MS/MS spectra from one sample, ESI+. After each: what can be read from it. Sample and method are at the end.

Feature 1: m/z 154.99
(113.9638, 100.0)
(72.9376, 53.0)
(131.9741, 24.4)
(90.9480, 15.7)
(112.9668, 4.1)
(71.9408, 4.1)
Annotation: Reads as inorganic or metal-containing ion. Confidence 0.80. Eluted at 6.3 min.

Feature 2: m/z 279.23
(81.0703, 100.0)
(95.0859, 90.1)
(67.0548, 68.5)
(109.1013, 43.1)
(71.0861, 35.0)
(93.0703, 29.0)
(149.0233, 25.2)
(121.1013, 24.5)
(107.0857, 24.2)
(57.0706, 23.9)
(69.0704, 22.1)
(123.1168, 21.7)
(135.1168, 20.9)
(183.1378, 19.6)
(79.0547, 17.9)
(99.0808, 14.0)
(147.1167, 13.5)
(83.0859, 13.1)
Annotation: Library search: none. Formula: undetermined. Low-mass fragments fit 147.1167 C11H15+, 135.1168 C10H15+, 123.1168 C9H15+, 121.1013 C9H13+, 99.0808 C6H11O+, 83.0859 C6H11+, 79.0547 C6H7+, 71.0861 C5H11+, 69.0704 C5H9+, 67.0548 C5H7+. Eluted at 6.3 min.

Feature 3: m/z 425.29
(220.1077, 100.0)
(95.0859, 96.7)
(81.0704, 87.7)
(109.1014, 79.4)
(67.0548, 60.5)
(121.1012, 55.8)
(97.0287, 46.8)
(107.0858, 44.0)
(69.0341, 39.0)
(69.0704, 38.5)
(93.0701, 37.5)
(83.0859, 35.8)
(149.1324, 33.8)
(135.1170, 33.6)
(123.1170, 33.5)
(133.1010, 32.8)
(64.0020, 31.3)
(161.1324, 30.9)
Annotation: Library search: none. Formula: undetermined. Low-mass fragments fit 161.1324 C12H17+, 149.1324 C11H17+, 135.1170 C10H15+, 133.1010 C10H13+, 123.1170 C9H15+, 121.1012 C9H13+, 109.1014 C8H13+, 107.0858 C8H11+, 97.0287 C5H5O2+, 95.0859 C7H11+, 93.0701 C7H9+, 83.0859 C6H11+, 81.0704 C6H9+, 69.0704 C5H9+, 69.0341 C4H5O+, 67.0548 C5H7+. Eluted at 6.3 min.

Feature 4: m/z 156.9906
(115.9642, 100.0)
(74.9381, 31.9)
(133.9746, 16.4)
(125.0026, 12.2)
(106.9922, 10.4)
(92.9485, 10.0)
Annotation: Reads as inorganic or metal-containing ion. A better scan would help confirm this. Confidence 0.78. Eluted at 6.3 min.

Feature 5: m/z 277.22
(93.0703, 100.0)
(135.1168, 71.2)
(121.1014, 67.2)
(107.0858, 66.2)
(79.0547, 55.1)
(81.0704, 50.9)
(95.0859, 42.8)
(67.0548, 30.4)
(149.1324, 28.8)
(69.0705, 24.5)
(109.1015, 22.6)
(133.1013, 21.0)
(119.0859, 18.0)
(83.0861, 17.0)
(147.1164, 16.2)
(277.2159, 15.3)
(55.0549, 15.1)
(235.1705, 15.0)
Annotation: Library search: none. Formula: undetermined. Low-mass fragments fit 69.0705 C5H9+, 67.0548 C5H7+. Eluted at 6.3 min.

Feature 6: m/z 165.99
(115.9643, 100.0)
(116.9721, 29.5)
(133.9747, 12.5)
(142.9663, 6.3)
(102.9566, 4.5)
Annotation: Reads as inorganic or metal-containing ion. Confidence 0.80. Eluted at 6.3 min.

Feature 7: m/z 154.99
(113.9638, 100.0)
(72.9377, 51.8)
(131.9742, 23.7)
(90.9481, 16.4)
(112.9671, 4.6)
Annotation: Reads as inorganic or metal-containing ion. Confidence 0.80. Eluted at 6.3 min.

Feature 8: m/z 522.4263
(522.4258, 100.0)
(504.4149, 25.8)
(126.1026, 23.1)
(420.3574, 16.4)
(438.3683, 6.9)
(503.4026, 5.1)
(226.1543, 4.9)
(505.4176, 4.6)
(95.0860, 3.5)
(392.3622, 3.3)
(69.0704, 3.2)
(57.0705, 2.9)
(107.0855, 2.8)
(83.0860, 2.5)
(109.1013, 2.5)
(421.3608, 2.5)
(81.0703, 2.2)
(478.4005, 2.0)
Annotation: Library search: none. Formula: undetermined. Low-mass fragments fit 126.1026 C6H12N3+, 109.1013 C8H13+, 107.0855 C8H11+, 95.0860 C7H11+, 83.0860 C6H11+, 81.0703 C6H9+, 69.0704 C5H9+, 57.0705 C4H9+. Eluted at 6.3 min.

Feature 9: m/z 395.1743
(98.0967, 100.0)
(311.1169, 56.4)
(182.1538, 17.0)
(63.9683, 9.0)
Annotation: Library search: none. Formula: undetermined. Low-mass fragments fit 98.0967 C6H12N+. Eluted at 6.3 min.

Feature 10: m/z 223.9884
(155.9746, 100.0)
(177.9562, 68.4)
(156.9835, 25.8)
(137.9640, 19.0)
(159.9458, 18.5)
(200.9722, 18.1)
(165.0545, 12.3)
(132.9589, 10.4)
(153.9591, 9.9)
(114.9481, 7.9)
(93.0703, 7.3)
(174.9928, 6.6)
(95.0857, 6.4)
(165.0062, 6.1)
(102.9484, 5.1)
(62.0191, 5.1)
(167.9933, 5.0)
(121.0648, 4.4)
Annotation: Reads as inorganic or metal-containing ion. Confidence 0.80. Eluted at 6.3 min.

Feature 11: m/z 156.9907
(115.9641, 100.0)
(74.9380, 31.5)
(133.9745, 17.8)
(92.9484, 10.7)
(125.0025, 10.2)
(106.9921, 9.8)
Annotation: Reads as inorganic or metal-containing ion. Confidence 0.80. Eluted at 6.4 min.

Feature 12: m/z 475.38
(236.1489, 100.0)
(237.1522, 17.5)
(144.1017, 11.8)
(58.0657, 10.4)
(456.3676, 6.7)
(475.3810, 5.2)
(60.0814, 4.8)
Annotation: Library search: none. Formula: undetermined. Low-mass fragments fit 144.1017 C7H14NO2+, 58.0657 C3H8N+. Eluted at 6.4 min.

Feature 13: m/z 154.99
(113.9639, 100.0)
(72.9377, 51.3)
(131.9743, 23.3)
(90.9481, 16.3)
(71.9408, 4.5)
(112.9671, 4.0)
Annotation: Reads as inorganic or metal-containing ion. Confidence 0.80. Eluted at 6.4 min.

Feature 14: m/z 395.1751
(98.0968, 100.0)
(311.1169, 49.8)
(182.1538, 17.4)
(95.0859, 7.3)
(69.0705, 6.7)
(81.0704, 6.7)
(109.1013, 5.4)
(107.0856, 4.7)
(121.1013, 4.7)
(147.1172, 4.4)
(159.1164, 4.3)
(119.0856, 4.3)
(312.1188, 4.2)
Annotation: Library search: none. Formula: undetermined. Low-mass fragments fit 109.1013 C8H13+, 98.0968 C6H12N+, 95.0859 C7H11+, 81.0704 C6H9+, 69.0705 C5H9+. Eluted at 6.4 min.

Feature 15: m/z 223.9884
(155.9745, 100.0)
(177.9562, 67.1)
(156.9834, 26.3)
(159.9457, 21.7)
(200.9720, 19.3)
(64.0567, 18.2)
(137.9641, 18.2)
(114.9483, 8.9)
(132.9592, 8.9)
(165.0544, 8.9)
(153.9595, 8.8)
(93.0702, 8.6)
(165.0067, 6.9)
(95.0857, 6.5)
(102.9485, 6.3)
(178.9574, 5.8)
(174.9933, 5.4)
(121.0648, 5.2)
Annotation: Reads as inorganic or metal-containing ion. Confidence 0.80. Eluted at 6.4 min.

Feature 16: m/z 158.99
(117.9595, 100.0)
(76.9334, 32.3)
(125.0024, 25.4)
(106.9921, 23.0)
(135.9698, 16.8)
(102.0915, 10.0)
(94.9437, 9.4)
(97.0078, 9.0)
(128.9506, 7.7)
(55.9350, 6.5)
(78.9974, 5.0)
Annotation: Reads as inorganic or metal-containing ion. Confidence 0.80. Eluted at 6.4 min.

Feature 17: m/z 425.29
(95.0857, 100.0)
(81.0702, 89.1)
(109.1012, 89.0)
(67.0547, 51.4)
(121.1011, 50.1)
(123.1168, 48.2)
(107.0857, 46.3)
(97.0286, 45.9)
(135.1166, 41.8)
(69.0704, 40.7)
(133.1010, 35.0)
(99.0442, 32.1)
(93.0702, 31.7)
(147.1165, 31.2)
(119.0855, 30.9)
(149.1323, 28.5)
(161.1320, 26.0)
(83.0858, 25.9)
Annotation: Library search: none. Formula: undetermined. Low-mass fragments fit 149.1323 C11H17+, 147.1165 C11H15+, 135.1166 C10H15+, 133.1010 C10H13+, 123.1168 C9H15+, 121.1011 C9H13+, 119.0855 C9H11+, 109.1012 C8H13+, 107.0857 C8H11+, 99.0442 C5H7O2+, 97.0286 C5H5O2+, 95.0857 C7H11+, 93.0702 C7H9+, 83.0858 C6H11+, 81.0702 C6H9+, 69.0704 C5H9+, 67.0547 C5H7+. Eluted at 6.4 min.

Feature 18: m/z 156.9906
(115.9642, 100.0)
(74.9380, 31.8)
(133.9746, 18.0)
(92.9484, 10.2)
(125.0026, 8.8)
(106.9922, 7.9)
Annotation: Reads as inorganic or metal-containing ion. Confidence 0.80. Eluted at 6.4 min.

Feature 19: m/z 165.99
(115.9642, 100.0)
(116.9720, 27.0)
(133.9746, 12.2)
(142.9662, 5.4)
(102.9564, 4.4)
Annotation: Reads as inorganic or metal-containing ion. Confidence 0.80. Eluted at 6.4 min.

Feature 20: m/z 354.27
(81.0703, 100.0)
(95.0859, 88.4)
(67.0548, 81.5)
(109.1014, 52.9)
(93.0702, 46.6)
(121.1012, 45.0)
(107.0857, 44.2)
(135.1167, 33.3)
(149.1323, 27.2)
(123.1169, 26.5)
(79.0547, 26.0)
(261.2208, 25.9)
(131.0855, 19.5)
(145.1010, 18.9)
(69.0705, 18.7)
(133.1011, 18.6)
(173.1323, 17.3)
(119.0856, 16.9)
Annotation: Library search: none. Formula: undetermined. Low-mass fragments fit 149.1323 C11H17+, 145.1010 C11H13+, 135.1167 C10H15+, 133.1011 C10H13+, 131.0855 C10H11+, 123.1169 C9H15+, 121.1012 C9H13+, 119.0856 C9H11+, 109.1014 C8H13+, 107.0857 C8H11+, 95.0859 C7H11+, 93.0702 C7H9+, 81.0703 C6H9+, 79.0547 C6H7+, 69.0705 C5H9+, 67.0548 C5H7+. Eluted at 6.4 min.

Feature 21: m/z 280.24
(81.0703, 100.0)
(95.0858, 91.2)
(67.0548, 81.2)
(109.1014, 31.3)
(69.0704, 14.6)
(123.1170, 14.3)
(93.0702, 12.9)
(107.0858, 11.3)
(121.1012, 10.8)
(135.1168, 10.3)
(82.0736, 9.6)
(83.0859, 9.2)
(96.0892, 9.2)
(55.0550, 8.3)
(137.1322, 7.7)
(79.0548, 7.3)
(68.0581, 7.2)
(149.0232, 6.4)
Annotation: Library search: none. Formula: undetermined. Low-mass fragments fit 137.1322 C10H17+, 135.1168 C10H15+, 123.1170 C9H15+, 121.1012 C9H13+, 109.1014 C8H13+, 107.0858 C8H11+, 95.0858 C7H11+, 93.0702 C7H9+, 83.0859 C6H11+, 81.0703 C6H9+, 79.0548 C6H7+, 69.0704 C5H9+, 67.0548 C5H7+. Eluted at 6.4 min.

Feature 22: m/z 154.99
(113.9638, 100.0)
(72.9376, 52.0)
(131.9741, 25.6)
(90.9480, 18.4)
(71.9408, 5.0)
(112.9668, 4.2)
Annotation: Reads as inorganic or metal-containing ion. Confidence 0.80. Eluted at 6.4 min.

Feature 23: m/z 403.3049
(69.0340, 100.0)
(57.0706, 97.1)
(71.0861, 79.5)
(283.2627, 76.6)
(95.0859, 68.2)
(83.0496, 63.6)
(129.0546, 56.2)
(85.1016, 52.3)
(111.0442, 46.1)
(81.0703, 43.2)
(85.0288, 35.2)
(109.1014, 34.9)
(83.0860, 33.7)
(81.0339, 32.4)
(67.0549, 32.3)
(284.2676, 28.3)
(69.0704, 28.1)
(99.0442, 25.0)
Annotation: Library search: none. Formula: undetermined. Low-mass fragments fit 129.0546 C6H9O3+, 111.0442 C6H7O2+, 109.1014 C8H13+, 99.0442 C5H7O2+, 95.0859 C7H11+, 85.1016 C6H13+, 85.0288 C4H5O2+, 83.0860 C6H11+, 83.0496 C5H7O+, 81.0703 C6H9+, 81.0339 C5H5O+, 71.0861 C5H11+, 69.0704 C5H9+, 69.0340 C4H5O+, 67.0549 C5H7+. Eluted at 6.4 min.

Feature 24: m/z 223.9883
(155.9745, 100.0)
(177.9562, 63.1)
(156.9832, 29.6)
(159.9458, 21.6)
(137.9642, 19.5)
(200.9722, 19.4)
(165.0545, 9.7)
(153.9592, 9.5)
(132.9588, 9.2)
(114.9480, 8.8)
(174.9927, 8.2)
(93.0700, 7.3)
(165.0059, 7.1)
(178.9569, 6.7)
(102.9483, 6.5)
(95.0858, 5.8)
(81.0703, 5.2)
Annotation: Reads as inorganic or metal-containing ion. Confidence 0.80. Eluted at 6.5 min.

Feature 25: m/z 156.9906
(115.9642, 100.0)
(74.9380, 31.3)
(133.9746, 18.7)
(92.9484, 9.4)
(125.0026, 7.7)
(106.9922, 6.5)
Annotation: Reads as inorganic or metal-containing ion. Confidence 0.80. Eluted at 6.5 min.

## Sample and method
Organism or sample type: Euphorbiaceae
Instrument: Q-Exactive Plus
Preparation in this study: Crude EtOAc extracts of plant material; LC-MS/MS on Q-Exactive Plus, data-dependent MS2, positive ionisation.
Method: Q-Exactive Plus, ddMS2, positive mode
Setting: New Caledonia
Material: plant crude extract
Extract: ethyl acetate
Data set: New Caledonian Euphorbiaceae part2
